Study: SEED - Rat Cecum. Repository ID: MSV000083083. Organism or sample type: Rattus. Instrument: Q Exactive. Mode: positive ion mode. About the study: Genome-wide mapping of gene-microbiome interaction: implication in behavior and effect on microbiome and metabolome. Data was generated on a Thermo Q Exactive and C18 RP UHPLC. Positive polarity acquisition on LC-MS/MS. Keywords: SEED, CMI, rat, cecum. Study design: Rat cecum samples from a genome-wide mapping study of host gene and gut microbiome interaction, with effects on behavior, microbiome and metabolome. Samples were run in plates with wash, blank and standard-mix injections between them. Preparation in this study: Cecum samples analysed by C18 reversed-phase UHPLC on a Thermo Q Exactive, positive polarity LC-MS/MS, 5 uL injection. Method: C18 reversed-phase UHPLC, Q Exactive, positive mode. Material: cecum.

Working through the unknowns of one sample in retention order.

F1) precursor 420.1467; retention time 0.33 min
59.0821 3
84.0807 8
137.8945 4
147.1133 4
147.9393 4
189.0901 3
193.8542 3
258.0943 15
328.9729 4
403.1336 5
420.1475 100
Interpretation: Tentative composition C15H27NNaO11+. This scan alone may not settle the call.
Possible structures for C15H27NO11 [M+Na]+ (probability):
  COC1OC(CO)C(O)C(OC2OC(CO)C(O)C(O)C2O)C1NC(C)=O (0.12)
  beta-Galp-(1->4)-GlcpNAc-OMe, COC1OC(CO)C(OC2OC(CO)C(O)C(O)C2O)C(O)C1NC(C)=O (0.08)
  COCC1OC(O)C(NC(C)=O)C(OC2OC(CO)C(O)C(O)C2O)C1O (0.05)
  C=C(N)COCC1OC(OC2(CO)OC(CO)C(O)C2O)C(O)C(O)C1O (0.04)
  not listed (0.71)
Peaks:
  420.1475 C15H27NNaO11+ (precursor)
  258.0943 C9H17NNaO6+
  189.0901 C12H13O2+
  84.0807 C5H10N+

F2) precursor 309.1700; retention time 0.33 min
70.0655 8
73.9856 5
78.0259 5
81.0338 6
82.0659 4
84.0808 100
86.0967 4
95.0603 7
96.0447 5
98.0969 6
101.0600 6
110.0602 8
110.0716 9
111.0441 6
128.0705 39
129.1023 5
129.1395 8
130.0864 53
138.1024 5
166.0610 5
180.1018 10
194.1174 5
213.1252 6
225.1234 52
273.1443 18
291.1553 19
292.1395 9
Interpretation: Low-mass fragments fit 130.0864 C6H12NO2+, 129.1023 C6H13N2O+, 128.0705 C6H10NO2+, 111.0441 C6H7O2+, 110.0602 C6H8NO+, 101.0600 C5H9O2+, 98.0969 C6H12N+, 95.0603 C5H7N2+, 84.0808 C5H10N+, 81.0338 C5H5O+, 70.0655 C4H8N+. Possible markers: 84.0808 (lysine or pipecolate immonium). No formula scored well. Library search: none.

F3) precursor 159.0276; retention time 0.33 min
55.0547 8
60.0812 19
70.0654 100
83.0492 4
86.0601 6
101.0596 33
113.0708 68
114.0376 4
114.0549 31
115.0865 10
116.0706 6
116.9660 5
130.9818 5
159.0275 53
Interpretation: Tentative composition C5H4N4NaO+. Possibly formed in the source. Much of the strong signal is not assigned to this ion.

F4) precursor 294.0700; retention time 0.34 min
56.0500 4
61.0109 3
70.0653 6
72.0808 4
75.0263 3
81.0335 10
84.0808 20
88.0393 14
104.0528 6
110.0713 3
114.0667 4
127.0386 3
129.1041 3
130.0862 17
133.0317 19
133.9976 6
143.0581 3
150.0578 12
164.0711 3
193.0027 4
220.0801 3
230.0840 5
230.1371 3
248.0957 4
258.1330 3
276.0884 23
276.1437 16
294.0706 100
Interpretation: Low-mass fragments fit 130.0862 C6H12NO2+, 127.0386 C6H7O3+, 110.0713 C5H8N3+, 88.0393 C3H6NO2+, 84.0808 C5H10N+, 81.0335 C5H5O+, 72.0808 C4H10N+, 70.0653 C4H8N+, 56.0500 C3H6N+. Possible markers: 84.0808 (lysine or pipecolate immonium), 70.0653 (proline immonium). No formula scored well. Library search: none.

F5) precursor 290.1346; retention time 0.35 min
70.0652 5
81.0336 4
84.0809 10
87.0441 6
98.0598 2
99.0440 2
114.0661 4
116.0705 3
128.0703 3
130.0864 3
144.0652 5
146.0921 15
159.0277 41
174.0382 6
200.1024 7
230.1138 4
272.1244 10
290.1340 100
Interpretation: Tentative composition C11H20N3O6+. This scan alone may not settle the call.
Peaks:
  290.1340 C11H20N3O6+ (precursor)
  272.1244 C11H18N3O5+ loss of H2O
  230.1138 C9H16N3O4+ loss of C2H4O2
  200.1024 C8H14N3O3+ loss of C3H6O3
  159.0277 C4H5N3O4+•
  146.0921 C5H12N3O2+
  144.0652 C6H10NO3+
  130.0864 C6H12NO2+
  128.0703 C6H10NO2+
  116.0705 C5H10NO2+
  114.0661 C4H8N3O+
  99.0440 C5H7O2+
  98.0598 C5H8NO+
  87.0441 C4H7O2+
  84.0809 C5H10N+
  81.0336 C5H5O+
  70.0652 C4H8N+

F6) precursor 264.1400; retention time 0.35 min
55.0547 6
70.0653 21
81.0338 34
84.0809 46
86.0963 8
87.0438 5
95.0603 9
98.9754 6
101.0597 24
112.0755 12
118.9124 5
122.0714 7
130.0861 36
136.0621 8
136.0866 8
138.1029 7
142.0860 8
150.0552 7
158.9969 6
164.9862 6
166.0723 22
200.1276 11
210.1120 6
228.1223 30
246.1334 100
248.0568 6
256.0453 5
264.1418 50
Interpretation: Low-mass fragments fit 112.0755 C6H10NO+, 86.0963 C5H12N+, 84.0809 C5H10N+, 81.0338 C5H5O+, 70.0653 C4H8N+, 55.0547 C4H7+. Possible markers: 84.0809 (lysine or pipecolate immonium), 70.0653 (proline immonium). No formula scored well. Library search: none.

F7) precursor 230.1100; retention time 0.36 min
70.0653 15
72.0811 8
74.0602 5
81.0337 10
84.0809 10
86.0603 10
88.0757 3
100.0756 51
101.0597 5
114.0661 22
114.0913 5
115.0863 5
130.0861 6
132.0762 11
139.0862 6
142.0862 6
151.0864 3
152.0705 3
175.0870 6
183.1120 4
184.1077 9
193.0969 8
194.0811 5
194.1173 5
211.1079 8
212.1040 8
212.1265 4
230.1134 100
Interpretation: Low-mass fragments fit 130.0861 C6H12NO2+, 115.0863 C5H11N2O+, 101.0597 C5H9O2+, 100.0756 C5H10NO+, 88.0757 C4H10NO+, 86.0603 C4H8NO+, 74.0602 C3H8NO+, 72.0811 C4H10N+, 70.0653 C4H8N+. Possible markers: 70.0653 (proline immonium). No formula scored well. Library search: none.

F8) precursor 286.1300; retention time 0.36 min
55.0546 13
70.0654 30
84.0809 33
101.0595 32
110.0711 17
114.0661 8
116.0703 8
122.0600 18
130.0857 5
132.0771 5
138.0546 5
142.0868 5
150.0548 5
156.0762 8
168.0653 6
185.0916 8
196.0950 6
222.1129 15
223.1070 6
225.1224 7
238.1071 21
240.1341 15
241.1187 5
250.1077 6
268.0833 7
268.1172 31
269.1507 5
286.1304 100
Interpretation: Low-mass fragments fit 168.0653 C8H10NO3+, 156.0762 C6H10N3O2+, 138.0546 C7H8NO2+, 122.0600 C7H8NO+, 116.0703 C5H10NO2+, 114.0661 C4H8N3O+, 110.0711 C5H8N3+, 101.0595 C5H9O2+, 84.0809 C5H10N+, 70.0654 C4H8N+, 55.0546 C4H7+. Possible markers: 110.0711 (histidine immonium), 84.0809 (lysine or pipecolate immonium), 70.0654 (proline immonium). No formula scored well. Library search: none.

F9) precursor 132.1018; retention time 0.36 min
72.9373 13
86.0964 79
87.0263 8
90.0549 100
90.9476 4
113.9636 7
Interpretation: Ion C6H14NO2+, likely [M+H]+ of C6H13NO2; structure open. Likely class: Carboxylic acids and derivatives. This scan alone may not settle the call.
Possible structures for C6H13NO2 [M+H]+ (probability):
  2-(propan-2-ylamino)propanoic acid, CC(C)NC(C)C(=O)O (0.23)
  Leucine, CC(C)CC(N)C(=O)O (0.07)
  not listed (0.70)
Peaks:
  90.0549 C3H8NO2+ loss of C3H6
  86.0964 C5H12N+ loss of CH2O2

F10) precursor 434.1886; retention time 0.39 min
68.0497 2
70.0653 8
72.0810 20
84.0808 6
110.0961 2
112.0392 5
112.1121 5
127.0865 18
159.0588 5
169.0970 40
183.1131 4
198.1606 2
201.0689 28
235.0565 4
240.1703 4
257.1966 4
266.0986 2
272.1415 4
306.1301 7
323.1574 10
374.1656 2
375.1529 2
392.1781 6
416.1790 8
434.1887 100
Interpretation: Ion C17H32N5O4S2+, likely [M+H]+ of C17H31N5O4S2; structure open. Likely class: Carboxylic acids and derivatives.
Peaks:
  434.1887 C17H32N5O4S2+ (precursor)
  416.1790 C17H30N5O3S2+ loss of H2O
  392.1781 C15H30N5O3S2+ loss of C2H2O
  323.1574 C12H27N4O2S2+
  306.1301 C12H24N3O2S2+
  272.1415 C12H22N3O2S+
  266.0986 C9H20N3O2S2+
  257.1966 C12H25N4O2+
  240.1703 C12H22N3O2+
  198.1606 C10H20N3O+
  183.1131 C9H15N2O2+
  169.0970 C8H13N2O2+
  159.0588 C6H11N2OS+
  127.0865 C6H11N2O+
  112.1121 C7H14N+
  112.0392 C5H6NO2+
  110.0961 C7H12N+
  84.0808 C5H10N+
  72.0810 C4H10N+
  70.0653 C4H8N+
  68.0497 C4H6N+

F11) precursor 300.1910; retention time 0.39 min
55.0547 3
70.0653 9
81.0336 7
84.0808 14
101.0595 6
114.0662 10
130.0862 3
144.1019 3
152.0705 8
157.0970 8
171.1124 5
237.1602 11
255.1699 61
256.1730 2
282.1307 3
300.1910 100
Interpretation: Precursor loses CH3NO to 255.1699. Low-mass fragments fit 157.0970 C7H13N2O2+, 152.0705 C8H10NO2+, 114.0662 C4H8N3O+, 101.0595 C5H9O2+, 84.0808 C5H10N+, 81.0336 C5H5O+, 70.0653 C4H8N+, 55.0547 C4H7+. Possible markers: 84.0808 (lysine or pipecolate immonium). Tentative formulas, best first: C14H26N3O4+ (90% of fragment height). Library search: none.

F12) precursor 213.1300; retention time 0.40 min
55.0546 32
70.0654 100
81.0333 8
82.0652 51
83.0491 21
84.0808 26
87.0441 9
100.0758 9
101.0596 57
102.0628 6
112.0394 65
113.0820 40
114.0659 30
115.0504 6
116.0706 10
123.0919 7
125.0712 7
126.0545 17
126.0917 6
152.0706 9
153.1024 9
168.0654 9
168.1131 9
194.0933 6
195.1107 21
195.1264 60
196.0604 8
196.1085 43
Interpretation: Low-mass fragments fit 83.0491 C5H7O+, 81.0333 C5H5O+, 55.0546 C4H7+. No formula scored well. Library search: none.

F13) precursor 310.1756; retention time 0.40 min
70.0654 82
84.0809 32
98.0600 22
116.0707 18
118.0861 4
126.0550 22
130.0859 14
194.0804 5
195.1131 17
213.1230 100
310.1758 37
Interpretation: Likely Pro-Pro-Pro, O=C(O)C1CCCN1C(=O)C1CCCN1C(=O)C1CCCN1 or a close isomer (C15H23N3O4, [M+H]+). Likely class: Polypeptides.
Possible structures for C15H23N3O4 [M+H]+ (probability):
  Pro-Pro-Pro, O=C(O)C1CCCN1C(=O)C1CCCN1C(=O)C1CCCN1 (0.77)
  not listed (0.23)
Peaks:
  310.1758 C15H24N3O4+ (precursor)
  213.1230 C10H17N2O3+ loss of C5H7NO
  195.1131 C10H15N2O2+
  194.0804 C10H12NO3+
  130.0859 C6H12NO2+
  126.0550 C6H8NO2+
  118.0861 C5H12NO2+
  116.0707 C5H10NO2+
  98.0600 C5H8NO+
  84.0809 C5H10N+
  70.0654 C4H8N+

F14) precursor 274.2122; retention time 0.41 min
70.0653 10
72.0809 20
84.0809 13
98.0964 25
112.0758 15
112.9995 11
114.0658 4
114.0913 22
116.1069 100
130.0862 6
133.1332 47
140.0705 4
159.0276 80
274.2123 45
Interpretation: Tentative composition C13H28N3O3+.
Peaks:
  274.2123 C13H28N3O3+ (precursor)
  140.0705 C7H10NO2+
  133.1332 C6H17N2O+
  130.0862 C6H12NO2+
  116.1069 C6H14NO+
  114.0913 C6H12NO+
  114.0658 C4H8N3O+
  112.0758 C6H10NO+
  98.0964 C6H12N+
  84.0809 C5H10N+
  72.0809 C4H10N+
  70.0653 C4H8N+

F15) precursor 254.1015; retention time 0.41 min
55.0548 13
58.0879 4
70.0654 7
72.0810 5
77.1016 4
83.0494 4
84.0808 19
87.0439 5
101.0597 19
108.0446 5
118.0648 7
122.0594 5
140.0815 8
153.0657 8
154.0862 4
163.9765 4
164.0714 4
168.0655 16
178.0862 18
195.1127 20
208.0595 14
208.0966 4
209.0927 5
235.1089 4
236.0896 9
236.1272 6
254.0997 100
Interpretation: Precursor loses CH2O2 to 208.0966, C2H6O to 208.0595, C5H8O4 to 122.0594, C6H10O4 to 108.0446. Low-mass fragments fit 168.0655 C8H10NO3+, 154.0862 C8H12NO2+, 118.0648 C8H8N+, 108.0446 C6H6NO+, 101.0597 C5H9O2+, 87.0439 C4H7O2+, 84.0808 C5H10N+, 83.0494 C5H7O+, 72.0810 C4H10N+, 70.0654 C4H8N+, 55.0548 C4H7+. Possible markers: 84.0808 (lysine or pipecolate immonium), 70.0654 (proline immonium). No formula scored well. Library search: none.
